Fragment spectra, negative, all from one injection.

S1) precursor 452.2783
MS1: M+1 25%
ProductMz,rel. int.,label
214.0475,21,
255.2327,1000,C16H31O2- (C5H12NO5P lost)
452.2782,155,C21H43NO7P- (precursor)
Assignment: A weak lead: LPE 16:0, C21H44NO7P, [M-H]-. Estimated probability 0.65. Eluted at 1.9 min. Energy setting: 25.

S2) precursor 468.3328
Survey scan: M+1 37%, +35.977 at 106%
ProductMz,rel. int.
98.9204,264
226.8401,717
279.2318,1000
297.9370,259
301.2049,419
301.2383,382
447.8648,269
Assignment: Best ion formula, uncertain: C26H46NO6-. A better scan would help confirm this. Eluted at 1.9 min. Energy setting: 25.

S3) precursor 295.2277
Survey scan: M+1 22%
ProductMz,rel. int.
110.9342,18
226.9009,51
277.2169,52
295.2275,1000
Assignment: Ion formula C18H31O3-; adduct and structure open. May be an in-source fragment. Eluted at 2.0 min. Energy setting: 25.

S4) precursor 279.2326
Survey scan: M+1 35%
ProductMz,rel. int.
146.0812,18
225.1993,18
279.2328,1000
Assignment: Best ion formula, uncertain: C18H31O2-. May be an in-source fragment. Eluted at 2.0 min. Energy setting: 25.

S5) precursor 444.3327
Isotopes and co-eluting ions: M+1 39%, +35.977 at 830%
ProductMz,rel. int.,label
168.0555,48,
255.2029,76,
255.2326,1000,C16H31O2- (C8H15NO4 lost)
301.2029,47,
301.2353,79,
313.1558,42,
394.6529,46,
Assignment: A weak lead: CAR 16:0, C23H45NO4, [M+HCOO]-. Estimated probability 0.52. Eluted at 2.0 min. Energy setting: 25.

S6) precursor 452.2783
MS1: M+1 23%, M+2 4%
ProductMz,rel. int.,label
196.0376,96,C5H11NO5P-
255.2329,1000,C16H31O2- (C5H12NO5P lost)
452.2785,389,C21H43NO7P- (precursor)
Assignment: Probably LPE 16:0, C21H44NO7P, as [M-H]-. Estimated probability 0.78. Eluted at 2.0 min. Energy setting: 25.

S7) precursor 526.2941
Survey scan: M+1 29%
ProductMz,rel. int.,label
196.0374,33,
214.0482,36,
287.2736,21,
303.2330,66,C20H31O2-
331.2640,1000,C22H35O2- (C5H10NO5P lost)
460.2851,23,
Assignment: Probably LPE 22:5, C27H46NO7P, as [M-H]-. Estimated probability 0.72. Eluted at 2.1 min. Energy setting: 25.

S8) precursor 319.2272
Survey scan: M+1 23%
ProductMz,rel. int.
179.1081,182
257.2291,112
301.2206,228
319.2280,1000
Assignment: Ion formula C20H31O3-; adduct and structure open. Eluted at 2.1 min. Energy setting: 25.

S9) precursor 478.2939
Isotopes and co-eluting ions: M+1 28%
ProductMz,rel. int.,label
196.0375,31,
214.0480,24,
281.2484,1000,C18H33O2- (C5H12NO5P lost)
478.2935,207,C23H45NO7P- (precursor)
Assignment: A weak lead: LPE 18:1, C23H46NO7P, [M-H]-. Estimated probability 0.56. Eluted at 2.1 min. Energy setting: 25.

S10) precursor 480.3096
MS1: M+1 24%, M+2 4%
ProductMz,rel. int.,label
224.0690,95,C7H15NO5P-
242.0796,22,
255.2327,1000,C16H31O2-
480.3094,378,C23H47NO7P- (precursor)
Assignment: C23H47NO7P-; most likely C23H48NO7P as [M-H]-. No structure assigned. Class: Glycerophospholipids. Estimated probability 0.99. Eluted at 2.1 min. Energy setting: 25.
Structure candidates for C23H48NO7P [M-H]-, most likely first: CCCCCCCCCCCCCCCC(=O)OCC(O)COP(=O)(O)OCCN(C)C, p=0.30 | other, p=0.70

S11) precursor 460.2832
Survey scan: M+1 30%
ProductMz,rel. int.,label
78.9578,48,
115.0675,11,
115.0775,6,
140.0109,79,C2H7NO4P-
152.9956,6,
155.1435,13,C10H19O-
169.1592,5,
196.0374,210,C5H11NO5P-
263.2379,26,C18H31O- (C5H12NO5P lost)
301.2111,10,
399.2306,34,C21H36O5P- (C2H7NO lost)
460.2834,1000,C23H43NO6P- (precursor)
Assignment: A weak lead: LPE O-18:3, C23H44NO6P, [M-H]-. Estimated probability 0.59. Eluted at 2.1 min. Energy setting: 25.

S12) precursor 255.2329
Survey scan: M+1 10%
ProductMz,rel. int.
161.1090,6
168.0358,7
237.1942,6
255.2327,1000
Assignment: Best ion formula, uncertain: C16H31O2-. May be an in-source fragment. Eluted at 2.1 min. Energy setting: 25.

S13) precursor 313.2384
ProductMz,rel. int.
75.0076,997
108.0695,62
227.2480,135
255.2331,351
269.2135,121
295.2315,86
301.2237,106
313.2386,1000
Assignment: Ion formula C18H33O4-; adduct and structure open. A better scan would help confirm this. Eluted at 2.2 min. Energy setting: 25.

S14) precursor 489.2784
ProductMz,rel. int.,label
283.1104,1000,C14H20O4P-
299.2613,20,
300.2620,53,
489.2831,153,
Assignment: Best ion formula, uncertain: C28H42O5P-. A better scan would help confirm this. Estimated probability 0.80. Eluted at 2.2 min. Energy setting: 25.

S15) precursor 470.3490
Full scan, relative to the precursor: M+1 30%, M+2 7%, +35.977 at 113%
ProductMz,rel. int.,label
227.0239,116,
281.2482,1000,C18H33O2- (C8H15NO4 lost)
296.7144,36,
301.2134,47,
Assignment: Ion formula C26H48NO6-; adduct and structure open. Class: Fatty Acyls. Estimated probability 0.90. Eluted at 2.2 min. Energy setting: 25.

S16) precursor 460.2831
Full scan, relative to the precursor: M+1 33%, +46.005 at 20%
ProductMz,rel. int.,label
78.9579,42,
115.0684,13,
140.0113,84,C2H7NO4P-
155.9512,19,
195.9386,12,
196.0374,171,C5H11NO5P-
230.1703,11,
263.2383,26,C18H31O- (C5H12NO5P lost)
277.0160,11,
301.2076,26,
301.2484,20,
399.2304,43,C21H36O5P- (C2H7NO lost)
403.2727,12,
417.2437,12,
460.2833,1000,C23H43NO6P- (precursor)
Assignment: A weak lead: LPE O-18:3, C23H44NO6P, [M-H]-. Estimated probability 0.56. Eluted at 2.2 min. Energy setting: 25.

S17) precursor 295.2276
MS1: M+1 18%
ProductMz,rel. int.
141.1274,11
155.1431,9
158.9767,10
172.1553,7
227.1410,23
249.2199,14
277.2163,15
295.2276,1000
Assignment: Best ion formula, uncertain: C18H31O3-. Eluted at 2.2 min. Energy setting: 25.

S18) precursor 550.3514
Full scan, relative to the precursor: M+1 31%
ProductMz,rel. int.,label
168.0424,23,
224.0684,74,C7H15NO5P-
490.3304,1000,C25H49NO6P- (C2H4O2 lost)
Assignment: Probably LPC O-18:2, C26H52NO6P, as [M+HCOO]-. Estimated probability 0.73. Eluted at 2.3 min. Energy setting: 25.

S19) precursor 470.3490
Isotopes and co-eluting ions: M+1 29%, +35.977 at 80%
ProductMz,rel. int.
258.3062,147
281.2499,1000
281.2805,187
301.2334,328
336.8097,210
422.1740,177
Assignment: Best ion formula, uncertain: C26H48NO6-. Eluted at 2.3 min. Energy setting: 25.

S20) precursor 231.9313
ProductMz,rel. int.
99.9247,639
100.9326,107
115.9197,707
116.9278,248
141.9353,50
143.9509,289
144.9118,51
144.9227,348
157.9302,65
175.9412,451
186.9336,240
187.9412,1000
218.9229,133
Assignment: Reads as inorganic or metal-containing ion. Estimated probability 0.80. Eluted at 2.3 min. Energy setting: 25.

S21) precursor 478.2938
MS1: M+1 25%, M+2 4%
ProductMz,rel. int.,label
196.0375,95,C5H11NO5P-
214.0484,24,
281.2484,1000,C18H33O2- (C5H12NO5P lost)
478.2938,383,C23H45NO7P- (precursor)
Assignment: A weak lead: LPE 18:1, C23H46NO7P, [M-H]-. Estimated probability 0.56. Eluted at 2.3 min. Energy setting: 25.

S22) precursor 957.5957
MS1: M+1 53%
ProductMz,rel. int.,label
88.1230,28,
144.9176,30,
196.0376,103,C5H11NO5P-
281.2485,724,C18H33O2-
301.2193,39,
314.7133,29,
354.8553,32,
436.2836,515,C21H43NO6P-
452.2760,44,
478.2939,1000,C23H45NO7P-
749.3487,32,
770.9458,33,
777.9238,35,
Assignment: Best ion formula, uncertain: C46H91N2O14P2-. A better scan would help confirm this. Estimated probability 0.82. Eluted at 2.3 min. Energy setting: 25.

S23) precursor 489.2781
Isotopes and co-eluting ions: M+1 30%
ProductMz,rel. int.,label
137.0690,28,
236.1745,31,
283.1102,1000,C14H20O4P-
301.2065,54,
301.2449,58,
408.3947,31,
489.2837,121,
Assignment: Best ion formula, uncertain: C28H42O5P-. A better scan would help confirm this. Estimated probability 0.80. Eluted at 2.3 min. Energy setting: 25.

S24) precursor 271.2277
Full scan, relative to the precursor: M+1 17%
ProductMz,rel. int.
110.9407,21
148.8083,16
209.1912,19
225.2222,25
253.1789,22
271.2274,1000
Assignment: Best ion formula, uncertain: C16H31O3-. Eluted at 2.3 min. Energy setting: 25.

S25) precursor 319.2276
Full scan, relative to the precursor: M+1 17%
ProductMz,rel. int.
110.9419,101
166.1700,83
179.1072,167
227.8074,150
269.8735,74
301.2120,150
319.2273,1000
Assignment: A weak lead: FA 20:4;O, C20H32O3, [M-H]-. Eluted at 2.4 min. Energy setting: 25.

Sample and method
Organism or sample type: Mus musculus
Mass spectrometer: Thermo Q Exactive Plus Orbitrap
Sample metadata: method: negative mode, reversed phase C18; material: liver; genotype: wild type; time: 3 h NAC; treatment: 24 h fasting then N-acetylcysteine; chromatography: Reversed phase; ACQUITY UPLC CSH C18 (100 x 2.1mm,1.7um)
Data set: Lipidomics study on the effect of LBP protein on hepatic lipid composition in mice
